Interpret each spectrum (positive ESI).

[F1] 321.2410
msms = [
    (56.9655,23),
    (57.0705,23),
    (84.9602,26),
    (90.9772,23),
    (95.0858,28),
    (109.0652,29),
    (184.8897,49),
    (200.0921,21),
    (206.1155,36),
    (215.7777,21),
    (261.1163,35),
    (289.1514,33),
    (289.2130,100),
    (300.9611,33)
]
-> Ion formula C18H34NaO3+; adduct and structure open. This ion alone may not settle the call. The spectrum may be mixed. Observed at 7.4 min. Energy setting: 40.

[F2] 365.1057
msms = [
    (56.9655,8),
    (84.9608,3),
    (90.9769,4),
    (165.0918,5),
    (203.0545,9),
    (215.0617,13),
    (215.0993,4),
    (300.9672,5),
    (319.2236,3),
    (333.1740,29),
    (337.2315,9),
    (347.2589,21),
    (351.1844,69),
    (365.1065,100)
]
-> By mass alone: 165.0918 C10H13O2+. The spectrum may be mixed. Observed at 7.8 min. Energy setting: 40.

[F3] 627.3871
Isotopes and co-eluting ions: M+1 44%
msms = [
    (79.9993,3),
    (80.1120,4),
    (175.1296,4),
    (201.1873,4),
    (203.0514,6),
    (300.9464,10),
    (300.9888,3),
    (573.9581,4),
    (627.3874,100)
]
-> Ion formula probably C35H56NaO8+. This ion alone may not settle the call. Observed at 8.1 min. Energy setting: 40.

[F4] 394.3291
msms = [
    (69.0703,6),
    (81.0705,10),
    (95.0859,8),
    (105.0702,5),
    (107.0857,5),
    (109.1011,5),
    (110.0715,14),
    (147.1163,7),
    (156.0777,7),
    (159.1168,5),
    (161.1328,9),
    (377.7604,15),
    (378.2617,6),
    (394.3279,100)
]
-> By mass alone: 161.1328 C12H17+, 159.1168 C12H15+, 110.0715 C5H8N3+, 109.1011 C8H13+, 107.0857 C8H11+, 105.0702 C8H9+, 95.0859 C7H11+, 81.0705 C6H9+, 69.0703 C5H9+. Possible markers: 110.0715 (histidine immonium). The spectrum may be mixed. Observed at 8.0 min. Energy setting: 40.

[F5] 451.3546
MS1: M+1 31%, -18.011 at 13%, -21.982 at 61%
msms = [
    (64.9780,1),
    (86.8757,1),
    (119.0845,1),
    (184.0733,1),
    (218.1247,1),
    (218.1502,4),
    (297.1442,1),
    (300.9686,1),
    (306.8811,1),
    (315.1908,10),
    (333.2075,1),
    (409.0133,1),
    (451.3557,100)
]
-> Ion formula C29H48NaO2+; adduct and structure open. This ion alone may not settle the call. Observed at 7.7 min. Energy setting: 40.

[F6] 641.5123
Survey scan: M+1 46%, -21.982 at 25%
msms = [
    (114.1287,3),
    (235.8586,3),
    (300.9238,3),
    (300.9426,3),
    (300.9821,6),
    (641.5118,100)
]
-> Reads as inorganic or metal-containing ion. Observed at 7.8 min. Energy setting: 40.

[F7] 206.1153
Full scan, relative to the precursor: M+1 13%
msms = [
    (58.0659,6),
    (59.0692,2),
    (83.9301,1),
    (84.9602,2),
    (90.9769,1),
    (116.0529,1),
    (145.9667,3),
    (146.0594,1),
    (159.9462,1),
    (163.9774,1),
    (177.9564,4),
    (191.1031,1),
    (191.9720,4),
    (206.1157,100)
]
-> By mass alone: 58.0659 C3H8N+. Observed at 7.8 min. Energy setting: 40.

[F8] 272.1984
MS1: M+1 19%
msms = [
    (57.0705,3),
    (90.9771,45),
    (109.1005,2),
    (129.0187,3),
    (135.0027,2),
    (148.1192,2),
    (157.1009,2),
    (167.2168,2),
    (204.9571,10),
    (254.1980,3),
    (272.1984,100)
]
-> By mass alone: 57.0705 C4H9+. Observed at 8.0 min. Energy setting: 40.

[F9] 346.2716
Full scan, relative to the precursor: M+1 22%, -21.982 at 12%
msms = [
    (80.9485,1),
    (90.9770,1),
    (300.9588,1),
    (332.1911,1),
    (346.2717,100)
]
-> Ion formula C20H37NNaO2+; adduct and structure open. This ion alone may not settle the call. Observed at 8.3 min. Energy setting: 40.

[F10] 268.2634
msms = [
    (55.0549,2,"C4H7+"),
    (57.0706,9,"C4H9+"),
    (58.0658,2,"C3H8N+"),
    (67.0548,2,"C5H7+"),
    (69.0703,2,"C5H9+"),
    (71.0862,6,"C5H11+"),
    (81.0704,3,"C6H9+"),
    (85.1017,4,"C6H13+"),
    (95.0859,5,"C7H11+"),
    (109.1012,2,"C8H13+"),
    (136.0617,6),
    (211.2066,2,"C14H27O+ loss of C3H7N"),
    (214.0087,11),
    (268.2633,100,"precursor")
]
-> Ion formula C17H34NO+; adduct and structure open. The spectrum may be mixed. Observed at 7.4 min. Energy setting: 40.

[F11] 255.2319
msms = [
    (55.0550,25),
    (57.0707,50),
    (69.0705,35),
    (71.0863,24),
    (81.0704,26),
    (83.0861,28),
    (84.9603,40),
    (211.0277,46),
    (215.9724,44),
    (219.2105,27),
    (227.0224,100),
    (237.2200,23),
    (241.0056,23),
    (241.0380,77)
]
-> Ion formula C16H31O2+; adduct and structure open. The spectrum may be mixed. Observed at 7.9 min. Energy setting: 40.

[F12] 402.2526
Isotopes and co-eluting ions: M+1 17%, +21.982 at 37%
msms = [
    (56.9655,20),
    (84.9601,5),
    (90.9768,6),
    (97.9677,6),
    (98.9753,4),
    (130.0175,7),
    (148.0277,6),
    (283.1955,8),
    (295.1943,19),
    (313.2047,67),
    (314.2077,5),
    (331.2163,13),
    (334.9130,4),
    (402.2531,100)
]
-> Ranked ion formulas (unconfirmed): C19H37N3O4P+ (68% of fragment height). Observed at 7.6 min. Energy setting: 40.

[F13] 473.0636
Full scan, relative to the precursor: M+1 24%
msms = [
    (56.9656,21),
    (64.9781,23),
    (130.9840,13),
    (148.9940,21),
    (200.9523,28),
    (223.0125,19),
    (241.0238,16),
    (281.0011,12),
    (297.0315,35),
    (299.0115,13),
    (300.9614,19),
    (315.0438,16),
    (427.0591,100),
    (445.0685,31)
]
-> Mass differences fit CO to 445.0685, CH2O2 to 427.0591, C6H8O6 to 297.0315. Observed at 7.7 min. Energy setting: 40.

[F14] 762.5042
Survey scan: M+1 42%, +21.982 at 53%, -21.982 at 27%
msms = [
    (86.0970,15,"C5H12N+"),
    (120.9662,9),
    (125.0000,14),
    (184.0736,78),
    (185.0770,22),
    (186.0784,8),
    (195.0031,9,"C3H9NaO6P+"),
    (216.8505,12),
    (337.2740,8,"C21H37O3+"),
    (437.2014,5),
    (439.2211,5),
    (457.2324,100,"C21H39NaO7P+"),
    (458.2364,6),
    (762.5020,12,"precursor")
]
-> Ion formula probably C41H74NNaO8P+. Observed at 7.4 min. Energy setting: 40.

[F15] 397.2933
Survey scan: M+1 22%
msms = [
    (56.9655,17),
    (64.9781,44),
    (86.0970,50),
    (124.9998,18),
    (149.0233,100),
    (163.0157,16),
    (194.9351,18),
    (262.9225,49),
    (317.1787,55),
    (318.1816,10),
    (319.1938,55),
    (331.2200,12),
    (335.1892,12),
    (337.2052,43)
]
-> By mass alone: 86.0970 C5H12N+. Observed at 8.3 min. Energy setting: 40.

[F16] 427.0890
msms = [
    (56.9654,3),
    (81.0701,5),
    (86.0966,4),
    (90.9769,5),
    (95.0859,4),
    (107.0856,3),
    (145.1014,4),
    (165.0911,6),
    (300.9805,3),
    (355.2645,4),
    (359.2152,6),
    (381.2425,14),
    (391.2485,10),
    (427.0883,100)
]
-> By mass alone: 145.1014 C11H13+, 107.0856 C8H11+, 95.0859 C7H11+, 86.0966 C5H12N+, 81.0701 C6H9+. Possible markers: 86.0966 (leucine or isoleucine immonium). The spectrum may be mixed. Observed at 7.4 min. Energy setting: 40.

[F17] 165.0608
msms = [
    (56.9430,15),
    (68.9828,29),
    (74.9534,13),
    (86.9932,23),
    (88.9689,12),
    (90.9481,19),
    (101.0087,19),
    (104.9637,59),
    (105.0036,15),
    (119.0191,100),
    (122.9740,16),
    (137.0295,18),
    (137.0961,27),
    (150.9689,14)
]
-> Mass differences fit C2H6O to 119.0191. The spectrum may be mixed. Observed at 8.2 min. Energy setting: 40.

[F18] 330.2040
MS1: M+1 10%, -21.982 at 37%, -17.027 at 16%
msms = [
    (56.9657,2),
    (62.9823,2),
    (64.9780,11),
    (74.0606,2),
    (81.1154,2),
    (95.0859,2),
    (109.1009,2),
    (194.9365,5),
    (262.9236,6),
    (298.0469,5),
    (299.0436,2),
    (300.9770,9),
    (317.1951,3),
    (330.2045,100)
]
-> Ion formula C18H29NNaO3+; adduct and structure open. This ion alone may not settle the call. Observed at 7.6 min. Energy setting: 40.

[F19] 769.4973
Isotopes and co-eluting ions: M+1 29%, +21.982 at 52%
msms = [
    (67.0549,20,"C5H7+"),
    (81.0705,27,"C6H9+"),
    (95.0861,27,"C7H11+"),
    (120.9659,15),
    (176.9935,25,"C3H7NaO5P+"),
    (195.0035,55,"C3H9NaO6P+"),
    (300.9485,17),
    (300.9864,20),
    (313.2746,32,"C19H37O3+"),
    (337.2721,17,"C19H38NaO3+"),
    (433.2300,50),
    (457.2346,36),
    (536.2023,12),
    (769.5034,100,"precursor")
]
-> Ion formula probably C40H75NaO10P+. Observed at 7.5 min. Energy setting: 40.

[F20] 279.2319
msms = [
    (67.0549,48,"C5H7+"),
    (69.0705,17,"C5H9+"),
    (81.0704,61,"C6H9+"),
    (95.0859,57,"C7H11+"),
    (109.1014,32,"C8H13+"),
    (123.1170,20,"C9H15+"),
    (149.0233,100),
    (158.9277,17),
    (201.0465,21),
    (219.0570,26),
    (232.9282,27),
    (262.2246,26),
    (263.2367,18),
    (279.2315,43,"precursor")
]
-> Ion formula C18H31O2+; adduct and structure open. Class: Fatty Acyls. May be an in-source fragment. The spectrum may be mixed. Observed at 7.6 min. Energy setting: 40.

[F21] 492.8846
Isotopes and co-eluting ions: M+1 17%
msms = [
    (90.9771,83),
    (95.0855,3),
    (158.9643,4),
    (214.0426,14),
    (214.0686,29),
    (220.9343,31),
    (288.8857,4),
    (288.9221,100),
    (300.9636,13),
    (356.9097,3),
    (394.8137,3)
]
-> Reads as inorganic or metal-containing ion. Observed at 7.7 min. Energy setting: 40.

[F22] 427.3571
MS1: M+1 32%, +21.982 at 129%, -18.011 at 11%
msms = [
    (55.0550,15,"C4H7+"),
    (57.0706,19,"C4H9+"),
    (69.0704,27,"C5H9+"),
    (71.0860,14,"C5H11+"),
    (81.0703,18,"C6H9+"),
    (83.0860,28,"C6H11+"),
    (95.0859,19,"C7H11+"),
    (97.1014,12,"C7H13+"),
    (121.0648,11,"C8H9O+"),
    (173.0961,11,"C12H13O+"),
    (216.2406,16),
    (245.1123,49),
    (409.3477,19,"C29H45O+ loss of H2O"),
    (427.3561,100,"precursor")
]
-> C29H47O2+; most likely C29H46O2 as [M+H]+. No structure assigned. Class: Steroids and steroid derivatives. Observed at 7.9 min. Energy setting: 40.
Candidates for C29H46O2 [M+H]+, with the chance of each: 6-Hydroxystigmasta-4,22-dien-3-one, CCC(C=CC(C)C1CCC2C3CC(O)C4=CC(=O)CCC4(C)C3CCC12C)C(C)C, p=0.10; 7-Oxostigmasterol, CCC(C=CC(C)C1CCC2C3C(=O)C=C4CC(O)CCC4(C)C3CCC12C)C(C)C, p=0.10; CCC(C=CC(C)C1CCC2C3CC(=O)C4CC5OC5CC4(C)C3CCC12C)C(C)C, p=0.07; CCC(C=CC(C)C1CCC2C3CC=C4CC(O)CC(=O)C4(C)C3CCC12C)C(C)C, p=0.04; none of these, p=0.69

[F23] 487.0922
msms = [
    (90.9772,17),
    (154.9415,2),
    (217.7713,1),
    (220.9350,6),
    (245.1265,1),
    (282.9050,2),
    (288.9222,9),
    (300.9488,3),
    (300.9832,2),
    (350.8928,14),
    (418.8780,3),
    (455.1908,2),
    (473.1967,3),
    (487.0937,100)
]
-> Reads as inorganic or metal-containing ion. The spectrum may be mixed. Observed at 7.6 min. Energy setting: 40.

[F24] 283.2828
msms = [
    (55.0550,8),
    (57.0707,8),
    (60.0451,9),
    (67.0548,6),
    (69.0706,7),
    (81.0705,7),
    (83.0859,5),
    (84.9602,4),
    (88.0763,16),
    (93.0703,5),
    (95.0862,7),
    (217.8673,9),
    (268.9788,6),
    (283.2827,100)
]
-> Ion formula probably C18H36NO+. The selected precursor is its M+1 isotope peak. The spectrum may be mixed. Observed at 7.5 min. Energy setting: 40.

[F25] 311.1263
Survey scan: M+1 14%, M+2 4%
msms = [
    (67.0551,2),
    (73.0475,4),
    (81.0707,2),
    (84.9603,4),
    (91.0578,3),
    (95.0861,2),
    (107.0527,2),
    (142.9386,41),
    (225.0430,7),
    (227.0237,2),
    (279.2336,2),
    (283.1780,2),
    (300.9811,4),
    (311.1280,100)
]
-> By mass alone: 95.0861 C7H11+, 81.0707 C6H9+. Observed at 8.1 min. Energy setting: 40.

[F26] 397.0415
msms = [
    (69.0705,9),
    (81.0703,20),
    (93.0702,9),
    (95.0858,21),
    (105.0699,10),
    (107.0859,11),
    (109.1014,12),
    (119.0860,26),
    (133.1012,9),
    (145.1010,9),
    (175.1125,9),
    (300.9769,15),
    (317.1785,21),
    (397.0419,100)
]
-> By mass alone: 145.1010 C11H13+, 133.1012 C10H13+, 119.0860 C9H11+, 109.1014 C8H13+, 107.0859 C8H11+, 105.0699 C8H9+, 95.0858 C7H11+, 93.0702 C7H9+, 81.0703 C6H9+, 69.0705 C5H9+. The spectrum may be mixed. Observed at 7.5 min. Energy setting: 40.

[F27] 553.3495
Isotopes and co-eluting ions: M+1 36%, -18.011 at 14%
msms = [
    (78.0617,3),
    (90.9772,5),
    (213.8269,4),
    (300.9515,10),
    (300.9932,4),
    (350.9795,4),
    (371.0993,4),
    (493.3289,67,"C30H46NaO4+ loss of C2H4O2"),
    (553.3497,100,"precursor")
]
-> Ion formula probably C32H50NaO6+. Observed at 8.0 min. Energy setting: 40.
Candidates for C32H50O6 [M+Na]+, with the chance of each: CC(=O)OC1CC(C)C2=C3CC(O)C4C5(C)CCC(=O)C(C)(C)C5CCC4(C)C3(C)CC2OC1C(C)(C)O, p=0.12; none of these, p=0.88

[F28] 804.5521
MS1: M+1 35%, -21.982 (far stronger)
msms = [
    (67.0550,29,"C5H7+"),
    (67.9627,12),
    (76.9729,12),
    (81.0702,31,"C6H9+"),
    (86.0970,64,"C5H12N+"),
    (95.0861,16,"C7H11+"),
    (120.1041,11),
    (146.9818,100,"C2H5NaO4P+"),
    (300.9229,22),
    (300.9858,38),
    (621.4878,74),
    (745.4788,57,"C41H71NaO8P+ loss of C3H9N"),
    (746.4709,13),
    (804.5574,89,"precursor")
]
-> Tentatively the lipid PC 36:4 (C44H80NO8P, [M+Na]+). Observed at 7.8 min. Energy setting: 40.

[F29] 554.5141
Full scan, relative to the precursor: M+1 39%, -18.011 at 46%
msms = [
    (55.0550,9,"C4H7+"),
    (60.0452,15,"C2H6NO+"),
    (67.0550,12,"C5H7+"),
    (69.0706,10,"C5H9+"),
    (79.0549,9,"C6H7+"),
    (81.0706,13,"C6H9+"),
    (93.0704,11,"C7H9+"),
    (95.0860,12,"C7H11+"),
    (121.1018,11,"C9H13+"),
    (264.2693,13,"C18H34N+"),
    (282.2793,18,"C18H36NO+"),
    (536.5040,100,"C34H66NO3+ loss of H2O"),
    (537.5067,9),
    (554.5138,12,"precursor")
]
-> Probably Cer 34:1;O3, C34H67NO4, as [M+H]+. Observed at 7.9 min. Energy setting: 40.

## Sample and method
Organism or sample type: Triticum aestivum
Instrument: Thermo Q Exactive HF-X Orbitrap
This injection: strain: Zhengmai 7698; material: grain; extract: 80% methanol; method: positive polarity, C18; chromatography: Reversed phase; Thermo Hypersil GOLD C18 (100 x 2.1mm, 1.9um); sample source: wheat grains
Title: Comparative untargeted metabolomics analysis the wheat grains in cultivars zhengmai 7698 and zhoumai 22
